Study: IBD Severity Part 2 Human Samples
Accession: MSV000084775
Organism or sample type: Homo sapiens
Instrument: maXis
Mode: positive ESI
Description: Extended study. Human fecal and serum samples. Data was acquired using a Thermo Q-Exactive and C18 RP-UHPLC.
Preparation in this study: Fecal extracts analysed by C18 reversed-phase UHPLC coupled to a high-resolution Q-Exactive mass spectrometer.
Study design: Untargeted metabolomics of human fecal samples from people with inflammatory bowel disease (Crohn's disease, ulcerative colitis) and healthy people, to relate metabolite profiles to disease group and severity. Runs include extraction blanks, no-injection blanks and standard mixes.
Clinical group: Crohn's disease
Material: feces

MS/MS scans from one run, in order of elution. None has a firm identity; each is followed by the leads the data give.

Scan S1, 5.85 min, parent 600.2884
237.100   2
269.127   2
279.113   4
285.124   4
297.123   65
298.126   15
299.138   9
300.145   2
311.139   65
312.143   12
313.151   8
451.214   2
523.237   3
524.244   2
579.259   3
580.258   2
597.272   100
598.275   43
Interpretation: Best ion formula, uncertain: C35H39FN3O5+. This ion alone may not settle the call.

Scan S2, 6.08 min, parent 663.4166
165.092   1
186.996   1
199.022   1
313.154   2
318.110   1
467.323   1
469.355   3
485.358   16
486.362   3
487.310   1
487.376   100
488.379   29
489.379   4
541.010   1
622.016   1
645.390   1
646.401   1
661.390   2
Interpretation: Ion C35H60NaO10+, likely [M+Na]+ of C35H60O10; structure open. Class: Steroids and steroid derivatives.

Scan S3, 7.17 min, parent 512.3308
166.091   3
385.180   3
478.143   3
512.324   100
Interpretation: Best ion formula, uncertain: C31H44NO5+. The selected precursor is its M+2 isotope peak.

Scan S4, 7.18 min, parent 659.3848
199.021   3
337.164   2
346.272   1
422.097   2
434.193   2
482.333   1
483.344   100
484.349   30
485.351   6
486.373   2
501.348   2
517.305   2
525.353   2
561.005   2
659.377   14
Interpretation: Best ion formula, uncertain: C35H56NaO10+.

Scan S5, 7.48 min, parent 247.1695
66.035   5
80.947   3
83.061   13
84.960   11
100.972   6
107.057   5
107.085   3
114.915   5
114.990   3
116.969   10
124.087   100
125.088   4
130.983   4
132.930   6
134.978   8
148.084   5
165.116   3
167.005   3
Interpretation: Best ion formula, uncertain: C16H23O2+.

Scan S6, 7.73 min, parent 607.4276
69.071   3
85.100   4 [C6H13+]
111.117   4 [C8H15+]
113.020   2
164.940   2
165.091   100 [C10H13O2+]
166.094   11
167.102   3
385.668   2
431.389   10 [C29H51O2+ (C6H8O6 lost)]
432.335   2
432.395   2
Interpretation: Ion C35H59O8+, likely [M+H]+ of C35H58O8; structure open.
Chance of each structure for C35H58O8 [M+H]+: Cc1c(C)c2c(c(C)c1OC1OC(C(=O)O)C(O)C(O)C1O)CCC(C)(CCCC(C)CCCC(C)CCCC(C)C)O2 (in silico) (20%); not listed (80%)

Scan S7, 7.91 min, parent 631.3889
133.087   7
199.022   14
367.199   11 [C16H31O9+]
373.211   11
374.217   9
455.351   100
456.352   31
615.447   10
631.382   81 [precursor]
Interpretation: Ion C34H56NaO9+, likely [M+Na]+ of C34H56O9; structure open.

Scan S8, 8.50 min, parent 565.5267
71.086   16 [C5H11+]
95.084   18 [C7H11+]
97.101   30 [C7H13+]
109.101   20 [C8H13+]
121.100   39 [C9H13+]
125.096   20 [C8H13O+]
135.117   39 [C10H15+]
139.110   21 [C9H15O+]
149.132   28 [C11H17+]
153.129   26
163.147   29 [C12H19+]
181.157   17 [C12H21O+]
191.178   15 [C14H23+]
195.175   25 [C13H23O+]
247.242   62 [C18H31+]
248.245   16
265.253   100 [C18H33O+]
266.260   26
Interpretation: Best ion formula, uncertain: C36H69O4+. A better scan would help confirm this.
